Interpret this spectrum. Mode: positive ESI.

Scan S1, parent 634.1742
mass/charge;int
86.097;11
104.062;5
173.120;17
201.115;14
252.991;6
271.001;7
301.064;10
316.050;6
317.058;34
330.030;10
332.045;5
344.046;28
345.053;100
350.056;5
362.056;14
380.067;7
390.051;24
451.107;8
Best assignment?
Fragments with one fitting formula: 86.097 C5H12N+. Candidate ion formulas, none certain: C27H33NNaO15+, score 0.13. Eluted at 217 s.

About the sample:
Mass spectrometer: Q Exactive
This injection: run type: medium control; extract: PPL SPE, not acidified; method: native ESI with post-column iron addition; medium: iron-supplemented medium
Study: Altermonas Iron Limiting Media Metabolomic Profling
